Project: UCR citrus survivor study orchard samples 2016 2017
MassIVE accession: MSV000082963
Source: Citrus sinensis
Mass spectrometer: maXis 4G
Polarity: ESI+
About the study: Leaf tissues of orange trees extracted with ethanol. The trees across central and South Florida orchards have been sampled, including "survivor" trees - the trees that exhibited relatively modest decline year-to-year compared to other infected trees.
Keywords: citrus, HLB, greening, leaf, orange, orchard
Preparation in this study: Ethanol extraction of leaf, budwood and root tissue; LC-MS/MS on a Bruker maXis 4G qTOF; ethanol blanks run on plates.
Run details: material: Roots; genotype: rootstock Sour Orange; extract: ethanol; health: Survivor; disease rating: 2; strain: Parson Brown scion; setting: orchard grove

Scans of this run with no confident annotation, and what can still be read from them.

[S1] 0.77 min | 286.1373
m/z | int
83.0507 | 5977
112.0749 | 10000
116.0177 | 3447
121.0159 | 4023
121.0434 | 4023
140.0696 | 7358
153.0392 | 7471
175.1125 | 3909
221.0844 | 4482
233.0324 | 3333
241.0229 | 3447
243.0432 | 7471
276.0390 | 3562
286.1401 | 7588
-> Small ions: 140.0696 C7H10NO2+, 112.0749 C6H10NO+. No formula scored well. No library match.

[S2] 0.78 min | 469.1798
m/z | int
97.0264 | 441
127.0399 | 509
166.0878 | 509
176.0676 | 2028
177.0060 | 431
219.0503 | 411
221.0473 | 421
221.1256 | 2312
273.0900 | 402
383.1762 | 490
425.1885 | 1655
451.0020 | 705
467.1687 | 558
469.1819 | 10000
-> Neutral losses: CO2 to 425.1885. No formula scored well. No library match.

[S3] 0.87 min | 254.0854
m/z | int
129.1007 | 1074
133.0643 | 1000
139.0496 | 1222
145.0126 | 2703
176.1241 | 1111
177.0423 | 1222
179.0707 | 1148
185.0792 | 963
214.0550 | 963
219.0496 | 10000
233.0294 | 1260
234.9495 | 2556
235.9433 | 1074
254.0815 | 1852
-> No formula scored well. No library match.

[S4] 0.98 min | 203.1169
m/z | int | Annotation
117.0160 | 726 | 
156.9401 | 565 | 
157.0416 | 1633 | 
158.0042 | 665 | 
159.0712 | 585 | 
169.0455 | 504 | 
170.0393 | 524 | 
176.0128 | 746 | 
184.9663 | 1129 | 
187.0843 | 3428 | C11H11N2O+ (loss of CH4)
188.0928 | 10000 | C11H12N2O+•
189.0948 | 1996 | 
191.0561 | 948 | 
203.1168 | 7905 | precursor
-> Likely formula C12H14N2O ([M+H]+, ion C12H15N2O+).
Chance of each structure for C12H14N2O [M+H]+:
7-(dimethylamino)-4-methyl-1H-quinolin-2-one, Cc1cc(=O)[nH]c2cc(N(C)C)ccc12 (0.22)
something else (0.78)

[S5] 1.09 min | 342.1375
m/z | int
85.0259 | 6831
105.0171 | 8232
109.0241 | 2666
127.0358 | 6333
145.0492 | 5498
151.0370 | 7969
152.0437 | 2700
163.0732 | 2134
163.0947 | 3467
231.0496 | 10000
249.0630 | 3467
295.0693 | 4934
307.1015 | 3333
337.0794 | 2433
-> Ion formula probably C12H24NO10+.

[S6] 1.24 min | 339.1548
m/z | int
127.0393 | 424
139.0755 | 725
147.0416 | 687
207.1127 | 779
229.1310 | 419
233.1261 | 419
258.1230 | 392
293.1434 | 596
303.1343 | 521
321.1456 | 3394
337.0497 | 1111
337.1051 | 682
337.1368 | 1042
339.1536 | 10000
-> Neutral losses: 2 H2O to 303.1343, C5H8O4 to 207.1127. No formula scored well. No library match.

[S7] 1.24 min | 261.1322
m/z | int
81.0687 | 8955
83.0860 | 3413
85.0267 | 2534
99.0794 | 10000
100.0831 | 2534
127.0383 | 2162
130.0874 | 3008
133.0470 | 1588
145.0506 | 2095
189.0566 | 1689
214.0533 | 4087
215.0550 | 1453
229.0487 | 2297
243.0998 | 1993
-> Ion formula probably C12H21O6+.

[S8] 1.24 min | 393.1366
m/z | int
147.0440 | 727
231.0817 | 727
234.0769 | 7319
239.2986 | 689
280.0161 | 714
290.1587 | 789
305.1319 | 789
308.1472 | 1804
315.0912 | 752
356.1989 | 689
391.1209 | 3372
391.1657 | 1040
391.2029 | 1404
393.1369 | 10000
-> No formula scored well. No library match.

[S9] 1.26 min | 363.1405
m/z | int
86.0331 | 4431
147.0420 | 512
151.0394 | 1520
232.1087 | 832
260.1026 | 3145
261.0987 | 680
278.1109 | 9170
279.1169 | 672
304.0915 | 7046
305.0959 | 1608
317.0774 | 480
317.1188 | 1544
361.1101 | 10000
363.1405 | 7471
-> Ion formula probably C18H18F3N4O+.

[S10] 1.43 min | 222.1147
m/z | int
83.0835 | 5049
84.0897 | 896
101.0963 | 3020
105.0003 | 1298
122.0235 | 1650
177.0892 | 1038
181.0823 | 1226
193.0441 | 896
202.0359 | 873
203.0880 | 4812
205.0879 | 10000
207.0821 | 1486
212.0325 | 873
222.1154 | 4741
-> Ion formula probably C9H20NO3S+.

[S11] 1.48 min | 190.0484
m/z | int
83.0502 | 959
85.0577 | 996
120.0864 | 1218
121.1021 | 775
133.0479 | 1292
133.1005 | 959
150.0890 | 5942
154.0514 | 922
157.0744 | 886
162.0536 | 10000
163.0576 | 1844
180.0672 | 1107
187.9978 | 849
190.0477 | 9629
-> Likely formula C10H7NO3 ([M+H]+, ion C10H8NO3+).

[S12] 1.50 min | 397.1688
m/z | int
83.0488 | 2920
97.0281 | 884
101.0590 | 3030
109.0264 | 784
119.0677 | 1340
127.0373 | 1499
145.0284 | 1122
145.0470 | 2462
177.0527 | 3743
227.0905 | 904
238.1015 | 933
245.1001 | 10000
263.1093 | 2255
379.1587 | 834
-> Small ions: 101.0590 C5H9O2+, 97.0281 C5H5O2+, 83.0488 C5H7O+. Tentative formulas, best first: C17H25N4O7+, score 0.35. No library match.

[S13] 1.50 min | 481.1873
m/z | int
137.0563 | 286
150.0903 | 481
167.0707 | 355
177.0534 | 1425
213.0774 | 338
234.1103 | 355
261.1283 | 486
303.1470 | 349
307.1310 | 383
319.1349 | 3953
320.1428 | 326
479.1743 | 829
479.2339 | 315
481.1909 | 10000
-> Neutral losses: C6H10O5 to 319.1349. Small ions: 150.0903 C9H12NO+. No formula scored well. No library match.

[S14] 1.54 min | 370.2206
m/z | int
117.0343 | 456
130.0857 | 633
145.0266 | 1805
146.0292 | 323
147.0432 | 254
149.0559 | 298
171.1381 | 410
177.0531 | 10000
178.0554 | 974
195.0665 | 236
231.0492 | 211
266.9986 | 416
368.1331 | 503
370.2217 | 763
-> Tentative formulas, best first: C19H32NO6+, score 0.66. Under C19H32NO6+: fragments: 177.0531 C10H9O3+, 145.0266 C9H5O2+. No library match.

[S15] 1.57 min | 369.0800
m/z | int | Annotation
105.0308 | 335 | 
127.0411 | 341 | 
130.0854 | 3103 | 
145.0281 | 2917 | C9H5O2+
145.0843 | 509 | 
159.0265 | 354 | 
169.1202 | 644 | 
171.1369 | 444 | 
177.0534 | 10000 | C10H9O3+ (loss of C6H8O7)
178.0548 | 1320 | 
187.1325 | 1294 | 
205.1059 | 586 | 
231.0539 | 354 | 
369.0788 | 1353 | precursor
-> Ion formula probably C16H17O10+.

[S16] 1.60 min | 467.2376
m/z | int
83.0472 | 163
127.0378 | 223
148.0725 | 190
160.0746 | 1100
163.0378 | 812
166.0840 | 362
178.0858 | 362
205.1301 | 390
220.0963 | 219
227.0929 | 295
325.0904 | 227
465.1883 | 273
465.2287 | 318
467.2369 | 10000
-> Small ions: 127.0378 C6H7O3+. No formula scored well. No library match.

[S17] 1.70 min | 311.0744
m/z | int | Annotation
91.0521 | 815 | 
105.0319 | 10000 | C7H5O+
123.0423 | 932 | C7H7O2+ (loss of C7H8O6)
141.0548 | 699 | 
175.0898 | 1165 | 
188.0674 | 854 | 
193.0440 | 835 | 
219.0198 | 1107 | 
242.0561 | 796 | 
245.0909 | 835 | 
261.8300 | 893 | 
263.0995 | 2661 | 
279.0600 | 1223 | 
309.1412 | 1262 | 
-> Ion formula probably C14H15O8+.

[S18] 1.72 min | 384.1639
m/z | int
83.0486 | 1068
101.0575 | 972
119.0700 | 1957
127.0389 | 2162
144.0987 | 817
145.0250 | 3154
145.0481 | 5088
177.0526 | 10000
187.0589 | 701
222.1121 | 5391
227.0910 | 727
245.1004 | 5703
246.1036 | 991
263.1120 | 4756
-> Neutral losses: C6H10O5 to 222.1121. Small ions: 119.0700 C5H11O3+, 83.0486 C5H7O+. No formula scored well. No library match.

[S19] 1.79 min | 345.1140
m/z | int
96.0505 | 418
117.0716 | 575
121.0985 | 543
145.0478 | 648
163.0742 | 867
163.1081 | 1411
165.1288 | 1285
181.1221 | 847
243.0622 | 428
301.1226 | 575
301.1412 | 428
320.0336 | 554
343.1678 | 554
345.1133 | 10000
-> No formula scored well. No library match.

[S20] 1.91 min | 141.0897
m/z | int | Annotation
81.0678 | 923 | 
82.0732 | 174 | 
95.0489 | 276 | 
95.0846 | 1124 | C7H11+ (loss of CH2O2)
97.0360 | 326 | 
97.0638 | 7710 | C6H9O+ (loss of C2H4O)
98.0658 | 228 | 
108.0378 | 201 | 
111.0766 | 433 | 
117.0381 | 392 | 
123.0795 | 3350 | C8H11O+ (loss of H2O)
126.0420 | 874 | 
129.1640 | 174 | 
141.0902 | 10000 | precursor
-> Ion formula C8H13O2+; adduct and structure open. This scan alone may not settle the call.

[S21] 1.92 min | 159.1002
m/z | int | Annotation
81.0677 | 554 | 
85.0306 | 391 | 
95.0844 | 1130 | C7H11+ (loss of CH2O2 + H2O)
97.0639 | 5249 | C6H9O+ (loss of C2H6O2)
98.0645 | 489 | 
106.9898 | 272 | 
111.0811 | 544 | 
123.0799 | 1750 | C8H11O+ (loss of 2 H2O)
134.9842 | 261 | 
141.0898 | 10000 | C8H13O2+ (loss of H2O)
141.9980 | 370 | 
142.0963 | 804 | 
149.0535 | 304 | 
159.0993 | 3000 | precursor
-> Ion formula probably C8H15O3+. Another ion of the same compound would help confirm this.

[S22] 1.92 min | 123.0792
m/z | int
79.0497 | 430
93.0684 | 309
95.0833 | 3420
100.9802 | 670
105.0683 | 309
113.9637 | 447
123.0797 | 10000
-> Ion formula probably C8H11O+. Another ion of the same compound would help confirm this.

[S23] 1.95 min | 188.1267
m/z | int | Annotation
74.9750 | 524 | 
111.0295 | 714 | 
111.0796 | 5786 | C7H11O+ (loss of C2H7NO2)
125.0956 | 3787 | C8H13O+ (loss of CH5NO2)
129.0881 | 1333 | 
153.0921 | 5264 | 
157.0978 | 547 | 
161.0578 | 524 | 
169.0695 | 762 | 
171.1001 | 10000 | C9H15O3+ (loss of NH3)
172.1057 | 1405 | 
173.1067 | 1000 | 
185.0221 | 809 | 
188.1251 | 2119 | precursor
-> Ion formula probably C9H18NO3+. Another ion of the same compound would help confirm this.

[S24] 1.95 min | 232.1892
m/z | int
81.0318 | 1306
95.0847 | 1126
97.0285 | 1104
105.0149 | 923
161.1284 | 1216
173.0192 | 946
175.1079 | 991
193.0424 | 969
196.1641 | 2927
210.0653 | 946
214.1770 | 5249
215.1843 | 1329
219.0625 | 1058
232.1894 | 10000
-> Ion formula probably C12H26NO3+.

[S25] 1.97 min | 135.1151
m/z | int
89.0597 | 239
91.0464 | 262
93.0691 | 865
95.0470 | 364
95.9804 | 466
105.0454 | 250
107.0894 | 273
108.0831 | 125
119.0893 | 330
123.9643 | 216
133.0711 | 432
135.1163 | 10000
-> Neutral losses: C3H6 to 93.0691. Small ions: 93.0691 C7H9+. No formula scored well. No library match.

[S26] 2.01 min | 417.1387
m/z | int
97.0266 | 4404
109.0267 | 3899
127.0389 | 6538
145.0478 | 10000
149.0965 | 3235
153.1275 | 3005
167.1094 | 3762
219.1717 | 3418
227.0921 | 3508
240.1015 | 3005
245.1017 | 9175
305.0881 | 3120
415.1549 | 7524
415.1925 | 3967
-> No formula scored well. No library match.

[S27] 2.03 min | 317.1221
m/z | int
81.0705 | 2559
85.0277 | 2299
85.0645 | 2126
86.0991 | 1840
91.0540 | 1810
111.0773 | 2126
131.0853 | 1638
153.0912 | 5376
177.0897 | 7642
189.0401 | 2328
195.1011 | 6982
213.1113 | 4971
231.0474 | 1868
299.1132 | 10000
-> Ion formula probably C14H21O8+.

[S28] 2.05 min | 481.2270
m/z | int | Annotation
93.0694 | 1714 | C7H9+
99.0412 | 929 | 
107.0857 | 1389 | 
121.0995 | 6069 | C9H13+
122.1018 | 836 | 
127.0377 | 1398 | C6H7O3+
149.0943 | 4468 | C10H13O+
150.0968 | 870 | 
167.1045 | 2532 | C10H15O2+
195.1009 | 1680 | C11H15O3+
293.1389 | 1697 | 
311.1489 | 10000 | 
312.1507 | 1697 | 
329.1560 | 938 | C16H25O7+ (loss of C5H12O5)
-> Ion formula C21H37O12+; adduct and structure open.

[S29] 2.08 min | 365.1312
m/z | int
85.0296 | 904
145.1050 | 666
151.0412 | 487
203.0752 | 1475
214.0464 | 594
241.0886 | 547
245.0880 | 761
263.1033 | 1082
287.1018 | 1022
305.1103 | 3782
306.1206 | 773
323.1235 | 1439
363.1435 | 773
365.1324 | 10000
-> Neutral losses: C2H4O2 to 305.1103. No formula scored well. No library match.
